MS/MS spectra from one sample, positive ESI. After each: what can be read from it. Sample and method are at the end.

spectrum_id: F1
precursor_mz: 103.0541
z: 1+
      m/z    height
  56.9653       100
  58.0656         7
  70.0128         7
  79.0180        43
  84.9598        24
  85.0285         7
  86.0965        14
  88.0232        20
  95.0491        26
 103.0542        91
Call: No annotation. Retention time: 0.5 min.

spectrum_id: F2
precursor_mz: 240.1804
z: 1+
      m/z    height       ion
  89.0598       100 C4H9O2+
  90.0550         4
  90.0632         5
 107.0703         5 C4H11O3+ (*OCCOCCO)
 133.0860        43
 137.0458         5
 151.0965         5 C6H15O4+ (*OCCOCCOCCO)
 162.0551        20
 177.1125         7 C8H17O4+ (C2H9NO lost)
 195.1228        73 C8H19O5+ (C2H7N lost)
Call: Likely 3,6,9,12-Tetraoxatetradecan-1-ol, CCOCCOCCOCCOCCO (C10H22O5, [M+NH4]+). Retention time: 0.5 min.
Candidates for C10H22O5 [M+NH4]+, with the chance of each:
- 3,6,9,12-Tetraoxatetradecan-1-ol, CCOCCOCCOCCOCCO 71%
- none of these 29%

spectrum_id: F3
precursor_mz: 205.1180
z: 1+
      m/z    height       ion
  56.0500        13  C3H6N+
  60.0448        17 C2H6NO+
  85.0397        32 C3H5N2O+
 116.0706        15 C5H10NO2+ (C3H7NO2 lost)
 126.0437        14
 127.0502        37 C5H7N2O2+ (C3H10O2 lost)
 158.1176        17
 159.0765        72 C6H11N2O3+ (C2H6O lost)
 162.0550       100
 205.1185        14 C8H17N2O4+ precursor
Call: Likely formula C8H16N2O4 ([M+H]+, ion C8H17N2O4+). Retention time: 0.5 min.
Candidates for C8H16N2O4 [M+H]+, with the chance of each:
- N'-(2,2-diethoxyethyl)oxamide, CCOC(CNC(=O)C(N)=O)OCC 14%
- none of these 86%

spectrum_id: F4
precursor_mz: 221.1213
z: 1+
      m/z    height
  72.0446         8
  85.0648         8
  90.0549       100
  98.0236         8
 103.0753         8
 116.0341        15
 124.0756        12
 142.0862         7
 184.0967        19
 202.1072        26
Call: Likely pantothenic acid, CC(C)(CO)C(O)C(=O)NCCC(=O)O (C9H17NO5, [M+H]+). What was isolated is the M+1 isotope of that ion. Retention time: 0.5 min.

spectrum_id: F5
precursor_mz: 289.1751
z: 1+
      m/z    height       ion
  72.0811         7 C4H10N+
  84.0809         6 C5H10N+
  86.0965         8 C5H12N+
 100.0757         9 C5H10NO+
 101.0597        28 C5H9O2+
 126.0914        20 C7H12NO+
 144.1020        41 C7H14NO2+
 154.0863        16 C8H12NO2+
 189.1234         7 C8H17N2O3+
 289.1757       100 C13H25N2O5+ precursor
Call: Ion formula probably C13H25N2O5+. Retention time: 0.5 min.

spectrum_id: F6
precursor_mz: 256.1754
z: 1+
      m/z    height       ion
  89.0597       100 C4H9O2+
 133.0859        59
 151.0965         5 C6H15O4+
 177.1122         7 C8H17O4+ (C2H9NO2 lost)
 239.1489        44 C10H23O6+ (NH3 lost)
Call: Likely pentaethylene glycol, OCCOCCOCCOCCOCCO or a close isomer (C10H22O6, [M+NH4]+). Likely class: Organooxygen compounds. Retention time: 0.5 min.
Candidates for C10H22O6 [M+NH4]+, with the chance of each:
- pentaethylene glycol, OCCOCCOCCOCCOCCO 46%
- none of these 54%

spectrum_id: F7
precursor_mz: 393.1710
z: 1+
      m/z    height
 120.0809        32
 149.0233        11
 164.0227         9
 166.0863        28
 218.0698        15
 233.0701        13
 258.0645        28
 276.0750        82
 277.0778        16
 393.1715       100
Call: Small ions: 120.0809 C8H10N+. Often a marker: 120.0809 (phenylalanine immonium); isomers are possible. Retention time: 0.5 min.

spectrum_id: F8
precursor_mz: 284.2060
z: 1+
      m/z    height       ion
  89.0597        99 C4H9O2+
 101.0597         5 C5H9O2+
 118.0863         5
 133.0859        76
 151.0965         6 C6H15O4+
 177.1123        12
 183.1126         5
 195.1228         8 C8H19O5+ (C4H11NO lost)
 239.1489       100 C10H23O6+ (C2H7N lost)
 240.1519         6
Call: Tentatively 3,6,9,12,15-Pentaoxaheptadecan-1-ol, CCOCCOCCOCCOCCOCCO (C12H26O6, [M+NH4]+). Likely class: Organooxygen compounds. Retention time: 0.5 min.
Candidates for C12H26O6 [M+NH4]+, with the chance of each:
- 3,6,9,12,15-Pentaoxaheptadecan-1-ol, CCOCCOCCOCCOCCOCCO 54%
- none of these 46%

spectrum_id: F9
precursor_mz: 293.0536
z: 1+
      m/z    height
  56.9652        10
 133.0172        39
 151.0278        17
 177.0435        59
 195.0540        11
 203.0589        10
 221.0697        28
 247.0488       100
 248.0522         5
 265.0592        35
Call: Likely calcium adduct ion: CaC9H17O8+. Retention time: 0.5 min.

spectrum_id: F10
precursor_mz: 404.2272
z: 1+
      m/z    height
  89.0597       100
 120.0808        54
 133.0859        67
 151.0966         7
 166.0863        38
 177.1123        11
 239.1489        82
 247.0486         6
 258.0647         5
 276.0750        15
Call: Formula candidates: C19H34NO8+ (score 0.63, explains 79%). Top candidate: [M+NH4]+ of C19H30O8. Assuming C19H34NO8+: main product ions: 239.1489 C10H23O6+, 177.1123 C8H17O4+, 166.0863 C9H12NO2+, 151.0966 C6H15O4+, 89.0597 C4H9O2+. Retention time: 0.5 min.

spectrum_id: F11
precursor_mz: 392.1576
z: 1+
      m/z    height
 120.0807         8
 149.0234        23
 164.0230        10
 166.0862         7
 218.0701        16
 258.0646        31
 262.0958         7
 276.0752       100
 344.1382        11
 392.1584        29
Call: Small ions: 120.0807 C8H10N+. Formula candidates: C20H23N3NaO4+ (score 0.11, explains 96%). Retention time: 0.5 min.

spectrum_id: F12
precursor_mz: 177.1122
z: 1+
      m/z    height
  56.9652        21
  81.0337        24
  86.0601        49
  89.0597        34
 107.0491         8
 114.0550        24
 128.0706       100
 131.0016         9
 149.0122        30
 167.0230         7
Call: Likely formula C8H16O4 ([M+H]+, ion C8H17O4+). Much of the strong signal is not assigned to this ion. Retention time: 0.6 min.

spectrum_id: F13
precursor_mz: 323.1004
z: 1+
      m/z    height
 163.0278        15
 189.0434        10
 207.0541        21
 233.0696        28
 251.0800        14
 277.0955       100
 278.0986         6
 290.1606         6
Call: Likely metal adduct ion. Retention time: 0.6 min.

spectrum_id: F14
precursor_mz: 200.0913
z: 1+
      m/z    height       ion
  84.9598         6
 123.0440        11 C7H7O2+ (C2H7NO2 lost)
 126.0913        20 C7H12NO+ (C2H2O3 lost)
 137.0598        24 C8H9O2+ (CH5NO2 lost)
 154.0863       100 C8H12NO2+ (CH2O2 lost)
 165.0547        48 C9H9O3+ (H2O + NH3 lost)
 176.9808        25
 182.0810        20 C9H12NO3+ (H2O lost)
 183.0649        35 C9H11O4+ (NH3 lost)
 200.0913        26 C9H14NO4+ precursor
Call: Composition C9H14NO4+; not identified further. This scan alone may not settle the call. Retention time: 0.6 min.

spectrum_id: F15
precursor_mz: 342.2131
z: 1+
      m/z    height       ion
  70.0654        22
  87.0441        36 C4H7O2+
  89.0597        70 C4H9O2+
 103.0390       100 C4H7O3+
 122.0712        23
 131.0702        27 C6H11O3+
 133.0859        41
 146.0922        14
 177.1121        16 C8H17O4+
 297.1541        61 C12H25O8+ (C2H7N lost)
Call: Ion formula probably C14H32NO8+. This scan alone may not settle the call. Retention time: 0.6 min.

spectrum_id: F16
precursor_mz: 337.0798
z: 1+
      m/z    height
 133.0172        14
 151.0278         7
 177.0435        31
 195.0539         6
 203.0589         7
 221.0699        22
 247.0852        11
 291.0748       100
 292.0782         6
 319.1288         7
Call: Likely metal adduct ion. Retention time: 0.6 min.

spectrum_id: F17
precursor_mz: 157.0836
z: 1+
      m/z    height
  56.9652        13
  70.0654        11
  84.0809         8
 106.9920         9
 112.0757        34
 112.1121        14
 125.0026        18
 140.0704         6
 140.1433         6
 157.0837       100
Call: Small ions: 84.0809 C5H10N+. Often a marker: 84.0809 (lysine or pipecolate immonium); isomers are possible. Retention time: 0.6 min.

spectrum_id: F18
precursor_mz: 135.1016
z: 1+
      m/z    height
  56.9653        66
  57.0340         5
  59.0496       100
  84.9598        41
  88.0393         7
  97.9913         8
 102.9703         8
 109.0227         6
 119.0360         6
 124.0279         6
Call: Likely formula C6H14O3 ([M+H]+, ion C6H15O3+). Much of the strong signal is not assigned to this ion. Retention time: 0.6 min.

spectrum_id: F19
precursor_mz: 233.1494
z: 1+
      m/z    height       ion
  56.0499         9  C3H6N+
  74.0603       100 C3H8NO+
  84.9598         5
  86.0965        37 C5H12N+
  87.0997         8
 132.1019        29 C6H14NO2+
 139.0516         6
 187.1440        20 C9H19N2O2+ (CH2O2 lost)
 215.1391         5 C10H19N2O3+ (H2O lost)
 233.1499        10 C10H21N2O4+ precursor
Call: Likely formula C10H20N2O4 ([M+H]+, ion C10H21N2O4+). Retention time: 0.6 min.
Candidates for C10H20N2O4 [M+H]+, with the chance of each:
- Threonylleucine, CC(C)CC(NC(=O)C(N)C(C)O)C(=O)O 30%
- Thr-Ile, CCC(C)C(NC(=O)C(N)C(C)O)C(=O)O 10%
- none of these 60%

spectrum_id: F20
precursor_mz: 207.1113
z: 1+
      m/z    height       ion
  55.0547        19   C4H7+
  84.9598        20
  87.0441        15 C4H7O2+
 101.0597        42 C5H9O2+
 108.0808       100 C7H10N+ (C4H5NO2 lost)
 137.0458        27
 146.0601        18 C9H8NO+ (C2H7NO lost)
 162.0550        36 C9H8NO2+ (C2H7N lost)
 184.9694        32
 207.1113        38 C11H15N2O2+ precursor
Call: Ion formula probably C11H15N2O2+. This spectrum alone may not be enough to confirm it. Retention time: 0.6 min.

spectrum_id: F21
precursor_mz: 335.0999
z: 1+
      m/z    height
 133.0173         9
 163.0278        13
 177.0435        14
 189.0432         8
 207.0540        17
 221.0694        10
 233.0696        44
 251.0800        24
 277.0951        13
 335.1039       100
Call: Likely metal adduct ion. Retention time: 0.6 min.

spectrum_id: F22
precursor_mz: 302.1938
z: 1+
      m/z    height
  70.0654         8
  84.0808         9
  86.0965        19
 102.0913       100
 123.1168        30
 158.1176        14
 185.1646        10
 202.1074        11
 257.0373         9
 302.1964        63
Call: Small ions: 123.1168 C9H15+, 86.0965 C5H12N+, 84.0808 C5H10N+, 70.0654 C4H8N+. Often a marker: 86.0965 (leucine or isoleucine immonium); isomers are possible. Retention time: 0.6 min.

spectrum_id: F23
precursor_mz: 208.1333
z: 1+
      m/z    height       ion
  55.0547        15   C4H7+
  84.9598         9
 101.0597        27 C5H9O2+
 108.0807        66 C7H10N+
 146.0600        21 C9H8NO+ (C3H10O lost)
 162.0550        63
 174.9849         8
 184.9693        31
 203.9384         9
 208.1332       100 C12H18NO2+ precursor
Call: Ion formula probably C12H18NO2+. Retention time: 0.6 min.

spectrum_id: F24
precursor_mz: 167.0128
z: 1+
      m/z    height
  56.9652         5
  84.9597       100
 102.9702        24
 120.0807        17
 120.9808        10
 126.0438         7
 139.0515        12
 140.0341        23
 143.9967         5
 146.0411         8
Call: Likely calcium adduct ion: CaC5H7N2O2+. Retention time: 0.7 min.

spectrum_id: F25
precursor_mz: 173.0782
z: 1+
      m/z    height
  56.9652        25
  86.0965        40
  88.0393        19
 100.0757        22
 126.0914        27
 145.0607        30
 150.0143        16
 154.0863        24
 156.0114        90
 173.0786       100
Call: Small ions: 145.0607 C5H9N2O3+. Retention time: 0.7 min.

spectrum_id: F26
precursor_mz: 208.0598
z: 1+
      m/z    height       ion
  55.0547        18   C4H7+
  84.9598        12
 101.0597        32
 108.0807        88 C7H10N+ (C3O4 lost)
 146.0600        31 C9H8NO+ (CH2O3 lost)
 162.0550       100 C9H8NO2+ (CH2O2 lost)
 174.9849        13
 184.9693        49
 203.9383         9
 208.0599        14 C10H10NO4+ precursor
Call: Ion formula probably C10H10NO4+. Retention time: 0.7 min.

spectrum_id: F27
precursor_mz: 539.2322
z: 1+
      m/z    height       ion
 227.0886         2 C9H16NaO5+
 261.0946         3 C9H18NaO7+
 297.0914         2
 301.1221         3
 308.0710         2
 319.1346         4 C12H24NaO8+
 361.1471         9 C14H26NaO9+
 421.1678        15 C16H30NaO11+
 422.1760         3
 539.2310       100 C21H40NaO14+ precursor
Call: Ion formula probably C21H40NaO14+. Retention time: 0.7 min.

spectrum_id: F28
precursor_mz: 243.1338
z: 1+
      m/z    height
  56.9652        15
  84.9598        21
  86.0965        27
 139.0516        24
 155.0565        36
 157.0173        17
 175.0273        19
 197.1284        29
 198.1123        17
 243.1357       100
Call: Neutral losses: CH3NO to 198.1123, CH2O2 to 197.1284. Small ions: 86.0965 C5H12N+. Often a marker: 86.0965 (leucine or isoleucine immonium); isomers are possible. Retention time: 0.7 min.

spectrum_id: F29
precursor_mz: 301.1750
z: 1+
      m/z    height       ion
  86.0965        13 C5H12N+
  89.0598        44 C4H9O2+
 101.0598        14 C5H9O2+
 102.0914        51 C5H12NO+
 123.1167        14  C9H15+
 126.0914        22 C7H12NO+
 133.0860        24
 144.1020        99 C7H14NO2+
 205.0382        14
 301.1774       100 C14H25N2O5+ precursor
Call: Likely formula C14H24N2O5 ([M+H]+, ion C14H25N2O5+). Likely class: Carboxylic acids and derivatives. This scan alone may not settle the call. Retention time: 0.7 min.

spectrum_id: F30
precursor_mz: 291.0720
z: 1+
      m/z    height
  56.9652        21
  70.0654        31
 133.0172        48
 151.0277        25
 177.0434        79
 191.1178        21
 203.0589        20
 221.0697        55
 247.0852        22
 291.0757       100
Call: Likely calcium adduct ion: CaC8H20O7Na+. Retention time: 0.7 min.

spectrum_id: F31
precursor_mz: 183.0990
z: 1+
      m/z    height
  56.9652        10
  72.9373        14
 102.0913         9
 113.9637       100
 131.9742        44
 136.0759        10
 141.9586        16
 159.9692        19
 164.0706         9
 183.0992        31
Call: Likely inorganic or metal-containing ion. This scan alone may not settle the call. Retention time: 0.7 min.

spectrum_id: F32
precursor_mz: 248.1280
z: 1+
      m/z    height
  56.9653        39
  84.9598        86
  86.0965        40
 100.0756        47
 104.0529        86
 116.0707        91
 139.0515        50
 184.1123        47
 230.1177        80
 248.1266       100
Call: Likely formula C14H17NO3 ([M+H]+, ion C14H18NO3+). Retention time: 0.7 min.

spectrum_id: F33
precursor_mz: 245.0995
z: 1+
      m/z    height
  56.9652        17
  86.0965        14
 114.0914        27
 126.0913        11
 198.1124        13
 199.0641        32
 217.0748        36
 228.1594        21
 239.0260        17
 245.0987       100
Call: Small ions: 86.0965 C5H12N+. Often a marker: 86.0965 (leucine or isoleucine immonium); isomers are possible. Retention time: 0.7 min.

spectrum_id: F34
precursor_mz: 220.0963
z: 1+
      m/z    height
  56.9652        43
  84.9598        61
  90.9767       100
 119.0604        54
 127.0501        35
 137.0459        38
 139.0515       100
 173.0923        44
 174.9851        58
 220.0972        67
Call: Ion formula probably C12H14NO3+. This scan alone may not settle the call. Retention time: 0.8 min.

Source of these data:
Organism or sample type: Homo sapiens
MS platform: Q Exactive
Study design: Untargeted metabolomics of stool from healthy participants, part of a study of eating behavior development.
This injection: clinical group: healthy; material: stool; extract: ethanol-water (9:1); method: C18 RP-UHPLC, Q Exactive, positive mode
Data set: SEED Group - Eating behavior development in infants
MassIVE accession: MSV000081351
